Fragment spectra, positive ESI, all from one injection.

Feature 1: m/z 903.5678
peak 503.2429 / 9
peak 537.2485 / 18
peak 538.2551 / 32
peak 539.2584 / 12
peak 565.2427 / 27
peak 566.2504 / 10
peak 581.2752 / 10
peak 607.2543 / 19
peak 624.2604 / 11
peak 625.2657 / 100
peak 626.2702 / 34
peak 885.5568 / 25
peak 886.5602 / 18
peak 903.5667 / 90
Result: [M+H]+ of C55H74N4O7; a weak lead is C=Cc1c(C)c2cc3nc(c4c5nc(cc6[nH]c(cc1[nH]2)c(C)c6CC)C(C)=C5C(=O)OC4(O)C(=O)OC)C(CCC(=O)OCC=C(C)CCCC(C)CCCC(C)CCCC(C)C)C3C or something close to it. A better scan would help confirm this. Estimated probability 0.56. RT 10.6 min.
Fragment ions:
- m/z 903.5667 C55H75N4O7+ (precursor)
- m/z 886.5602 C55H74N4O6+•
- m/z 625.2657 C35H37N4O7+
- m/z 607.2543 C35H35N4O6+
- m/z 581.2752 C34H37N4O5+
- m/z 566.2504 C33H34N4O5+•
- m/z 565.2427 C33H33N4O5+
- m/z 538.2551 C29H36N3O7+
- m/z 537.2485 C32H33N4O4+
Structure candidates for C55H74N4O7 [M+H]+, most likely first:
- C=Cc1c(C)c2cc3nc(c4c5nc(cc6[nH]c(cc1[nH]2)c(C)c6CC)C(C)=C5C(=O)OC4(O)C(=O)OC)C(CCC(=O)OCC=C(C)CCCC(C)CCCC(C)CCCC(C)C)C3C 0.56
- other 0.44

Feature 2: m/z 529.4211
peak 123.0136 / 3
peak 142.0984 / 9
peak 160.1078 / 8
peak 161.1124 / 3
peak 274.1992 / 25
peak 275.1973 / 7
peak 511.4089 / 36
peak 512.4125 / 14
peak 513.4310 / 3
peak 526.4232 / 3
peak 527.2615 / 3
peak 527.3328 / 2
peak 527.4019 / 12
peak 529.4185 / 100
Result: Neutral losses: H2O to 511.4089. By mass alone: 160.1078 C6H14N3O2+. No formula scored well. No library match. RT 10.6 min.

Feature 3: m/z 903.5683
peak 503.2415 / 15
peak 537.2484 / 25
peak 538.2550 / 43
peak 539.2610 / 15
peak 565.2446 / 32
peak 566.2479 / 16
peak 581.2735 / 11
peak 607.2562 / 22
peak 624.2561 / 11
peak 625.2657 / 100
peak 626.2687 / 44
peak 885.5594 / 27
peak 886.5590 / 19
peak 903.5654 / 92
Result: [M+H]+ of C55H74N4O7; a weak lead is C=Cc1c(C)c2cc3nc(c4c5nc(cc6[nH]c(cc1[nH]2)c(C)c6CC)C(C)=C5C(=O)OC4(O)C(=O)OC)C(CCC(=O)OCC=C(C)CCCC(C)CCCC(C)CCCC(C)C)C3C or something close to it. A better scan would help confirm this. Estimated probability 0.57. RT 10.6 min.
Fragment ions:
- m/z 903.5654 C55H75N4O7+ (precursor)
- m/z 886.5590 C55H74N4O6+•
- m/z 625.2657 C35H37N4O7+
- m/z 624.2561 C35H36N4O7+•
- m/z 607.2562 C35H35N4O6+
- m/z 565.2446 C33H33N4O5+
- m/z 538.2550 C29H36N3O7+
- m/z 537.2484 C32H33N4O4+
Structure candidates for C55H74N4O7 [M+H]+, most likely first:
- C=Cc1c(C)c2cc3nc(c4c5nc(cc6[nH]c(cc1[nH]2)c(C)c6CC)C(C)=C5C(=O)OC4(O)C(=O)OC)C(CCC(=O)OCC=C(C)CCCC(C)CCCC(C)CCCC(C)C)C3C 0.57
- other 0.43

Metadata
Organism: Sarcophyton glaucum
Instrument: maXis
Material: soft coral tissue, dried
Extract: dichloromethane-methanol (1:1)
Genotype: clade D
Latitude and longitude as deposited: 7.27 N, 134.53 E
Method: C18 reverse phase, ESI positive, maXis
Dataset: Sarcophyton coral samples from Palau
